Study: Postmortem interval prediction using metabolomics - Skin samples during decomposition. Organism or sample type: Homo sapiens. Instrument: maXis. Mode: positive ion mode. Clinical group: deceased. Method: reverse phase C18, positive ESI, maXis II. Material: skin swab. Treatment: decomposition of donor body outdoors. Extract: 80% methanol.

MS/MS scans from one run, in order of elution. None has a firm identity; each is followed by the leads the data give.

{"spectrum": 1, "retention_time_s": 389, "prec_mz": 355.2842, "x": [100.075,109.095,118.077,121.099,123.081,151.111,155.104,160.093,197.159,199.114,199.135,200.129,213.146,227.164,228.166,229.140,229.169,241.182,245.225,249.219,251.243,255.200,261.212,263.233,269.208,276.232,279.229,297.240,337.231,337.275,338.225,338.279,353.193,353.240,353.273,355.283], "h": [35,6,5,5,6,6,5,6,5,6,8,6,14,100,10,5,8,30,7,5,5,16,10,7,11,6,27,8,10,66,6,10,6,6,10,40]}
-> Precursor loses H2O to 337.275. Best ion formula, uncertain: C21H39O4+. (p = 0.66)

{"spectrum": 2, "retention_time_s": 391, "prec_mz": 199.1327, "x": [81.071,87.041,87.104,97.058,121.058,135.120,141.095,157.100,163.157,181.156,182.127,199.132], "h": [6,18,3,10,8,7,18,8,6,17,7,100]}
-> Precursor loses HCl to 163.157. Fragments with one fitting formula: 163.157 C6H19N4O+, 81.071 C6H9+.

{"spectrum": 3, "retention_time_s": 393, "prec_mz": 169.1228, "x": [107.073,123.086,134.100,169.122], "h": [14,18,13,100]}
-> Composition C10H17O2+; not identified further. A better scan would help confirm this.

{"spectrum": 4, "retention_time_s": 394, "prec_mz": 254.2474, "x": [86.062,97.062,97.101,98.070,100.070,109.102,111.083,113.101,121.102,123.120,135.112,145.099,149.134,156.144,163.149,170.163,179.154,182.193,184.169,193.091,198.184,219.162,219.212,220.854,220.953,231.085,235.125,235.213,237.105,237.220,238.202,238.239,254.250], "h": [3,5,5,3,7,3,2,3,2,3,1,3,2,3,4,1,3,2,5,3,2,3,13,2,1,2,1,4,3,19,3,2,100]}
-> Precursor loses NH3 to 237.220, H2O + NH3 to 219.212, C4H8 to 198.184. Best ion formula, uncertain: C16H32NO+.

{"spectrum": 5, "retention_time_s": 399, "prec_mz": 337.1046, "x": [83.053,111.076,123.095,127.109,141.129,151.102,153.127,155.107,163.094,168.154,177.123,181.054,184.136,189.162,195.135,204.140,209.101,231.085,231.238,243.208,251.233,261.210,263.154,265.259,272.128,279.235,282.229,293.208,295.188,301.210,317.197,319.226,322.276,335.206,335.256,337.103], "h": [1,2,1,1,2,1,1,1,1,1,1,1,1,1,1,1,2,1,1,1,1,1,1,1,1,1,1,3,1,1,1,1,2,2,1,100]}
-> Best ion formula, uncertain: C18H18NaO5+. This ion alone may not settle the call.

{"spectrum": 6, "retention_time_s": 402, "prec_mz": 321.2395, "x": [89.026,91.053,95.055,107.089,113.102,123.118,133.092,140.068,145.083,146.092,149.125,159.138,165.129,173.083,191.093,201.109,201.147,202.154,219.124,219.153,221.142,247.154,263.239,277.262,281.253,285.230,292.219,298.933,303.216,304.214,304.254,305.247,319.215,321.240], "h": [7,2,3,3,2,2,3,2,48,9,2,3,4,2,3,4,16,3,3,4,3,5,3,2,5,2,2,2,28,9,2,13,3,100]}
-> Best ion formula, uncertain: C18H34NaO3+. This ion alone may not settle the call.

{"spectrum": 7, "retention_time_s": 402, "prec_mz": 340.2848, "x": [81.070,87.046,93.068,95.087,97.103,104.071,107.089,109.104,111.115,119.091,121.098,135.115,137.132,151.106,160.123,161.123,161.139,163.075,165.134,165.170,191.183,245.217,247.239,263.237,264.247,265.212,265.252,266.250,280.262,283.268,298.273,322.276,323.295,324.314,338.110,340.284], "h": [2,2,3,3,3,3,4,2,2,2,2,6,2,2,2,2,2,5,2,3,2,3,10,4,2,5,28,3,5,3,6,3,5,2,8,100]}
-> Precursor loses H2O to 322.276, C2H2O to 298.273, C2H4O2 to 280.262, C2H5NO2 to 265.252. Best ion formula, uncertain: C20H38NO3+. (p = 0.81)

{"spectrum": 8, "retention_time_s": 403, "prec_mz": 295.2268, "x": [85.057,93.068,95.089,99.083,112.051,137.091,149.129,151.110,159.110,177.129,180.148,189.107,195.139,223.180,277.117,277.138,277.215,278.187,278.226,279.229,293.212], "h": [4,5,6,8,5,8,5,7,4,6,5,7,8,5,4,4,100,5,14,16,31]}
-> Precursor loses H2O to 277.215. Composition C18H31O3+; not identified further. (p = 0.98)

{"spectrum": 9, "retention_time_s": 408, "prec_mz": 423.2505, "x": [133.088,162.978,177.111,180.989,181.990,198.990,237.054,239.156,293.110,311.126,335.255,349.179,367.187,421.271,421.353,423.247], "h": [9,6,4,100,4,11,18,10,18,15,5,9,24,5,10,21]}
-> Precursor loses C4H8 to 367.187. [M+H]+ of C20H39O7P, probably dibutyl 2-dibutoxyphosphorylbutanedioate, CCCCOC(=O)CC(C(=O)OCCCC)P(=O)(OCCCC)OCCCC. A better scan would help confirm this. (p = 0.71).
Possible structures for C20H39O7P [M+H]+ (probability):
- dibutyl 2-dibutoxyphosphorylbutanedioate, CCCCOC(=O)CC(C(=O)OCCCC)P(=O)(OCCCC)OCCCC (0.71)
- other (0.29)

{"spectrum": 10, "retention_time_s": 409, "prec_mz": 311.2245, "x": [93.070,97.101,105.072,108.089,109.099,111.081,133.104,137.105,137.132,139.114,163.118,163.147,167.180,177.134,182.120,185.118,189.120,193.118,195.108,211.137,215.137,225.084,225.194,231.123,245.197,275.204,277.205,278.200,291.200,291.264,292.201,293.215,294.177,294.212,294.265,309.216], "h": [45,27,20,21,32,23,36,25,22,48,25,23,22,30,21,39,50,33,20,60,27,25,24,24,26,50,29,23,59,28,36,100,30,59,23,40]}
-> Precursor loses H2O to 293.215, 2 H2O to 275.204. Best ion formula, uncertain: C18H31O4+. A better scan would help confirm this.

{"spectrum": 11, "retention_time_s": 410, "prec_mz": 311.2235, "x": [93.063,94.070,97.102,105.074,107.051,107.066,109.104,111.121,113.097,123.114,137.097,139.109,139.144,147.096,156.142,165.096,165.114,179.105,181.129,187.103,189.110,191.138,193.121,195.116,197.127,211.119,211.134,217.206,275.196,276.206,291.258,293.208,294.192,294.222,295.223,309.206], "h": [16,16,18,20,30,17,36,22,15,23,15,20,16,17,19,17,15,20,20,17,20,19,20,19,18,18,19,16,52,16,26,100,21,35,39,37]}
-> Best ion formula, uncertain: C18H31O4+. A better scan would help confirm this.

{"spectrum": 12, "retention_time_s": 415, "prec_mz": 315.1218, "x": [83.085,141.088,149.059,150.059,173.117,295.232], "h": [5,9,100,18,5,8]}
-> [M+H]+ of C18H18O5; best candidate, uncertain: Diethylene glycol dibenzoate, O=C(OCCOCCOC(=O)c1ccccc1)c1ccccc1. A better scan would help confirm this. (p = 0.62).
Possible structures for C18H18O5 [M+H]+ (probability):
- Diethylene glycol dibenzoate, O=C(OCCOCCOC(=O)c1ccccc1)c1ccccc1 (0.62)
- other (0.38)

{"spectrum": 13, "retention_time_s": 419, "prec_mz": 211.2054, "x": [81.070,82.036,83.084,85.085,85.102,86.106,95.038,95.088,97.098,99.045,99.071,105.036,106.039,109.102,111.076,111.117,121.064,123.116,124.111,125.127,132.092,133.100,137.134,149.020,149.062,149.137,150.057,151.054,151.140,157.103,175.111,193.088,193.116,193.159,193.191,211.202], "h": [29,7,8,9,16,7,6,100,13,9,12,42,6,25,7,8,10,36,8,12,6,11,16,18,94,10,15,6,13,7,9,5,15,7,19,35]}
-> Composition C14H27O+; not identified further. A better scan would help confirm this. Much of the strong signal is not assigned to this ion.

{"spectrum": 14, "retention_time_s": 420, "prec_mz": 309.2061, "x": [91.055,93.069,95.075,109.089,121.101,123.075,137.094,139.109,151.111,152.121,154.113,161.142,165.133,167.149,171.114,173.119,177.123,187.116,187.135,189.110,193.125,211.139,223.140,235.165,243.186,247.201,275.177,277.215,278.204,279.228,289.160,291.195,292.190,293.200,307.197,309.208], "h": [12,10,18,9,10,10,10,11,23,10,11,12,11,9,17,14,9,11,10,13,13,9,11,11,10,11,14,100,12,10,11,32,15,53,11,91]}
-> Precursor loses H2O to 291.195. Best ion formula, uncertain: C18H29O4+.

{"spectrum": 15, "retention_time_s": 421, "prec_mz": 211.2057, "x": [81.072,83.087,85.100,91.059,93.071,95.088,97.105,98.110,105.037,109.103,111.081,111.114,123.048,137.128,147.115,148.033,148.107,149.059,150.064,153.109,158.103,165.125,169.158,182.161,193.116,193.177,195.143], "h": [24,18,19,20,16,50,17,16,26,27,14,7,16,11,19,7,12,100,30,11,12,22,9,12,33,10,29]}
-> Composition C14H27O+; not identified further. A better scan would help confirm this. Much of the strong signal is not assigned to this ion.

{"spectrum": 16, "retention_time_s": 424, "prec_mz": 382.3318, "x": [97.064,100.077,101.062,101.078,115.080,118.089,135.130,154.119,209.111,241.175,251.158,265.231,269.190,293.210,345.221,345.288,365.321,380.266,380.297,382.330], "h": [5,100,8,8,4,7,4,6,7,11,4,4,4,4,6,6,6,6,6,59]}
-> Likely formula C23H43NO3 ([M+H]+, ion C23H44NO3+). (p = 0.74)
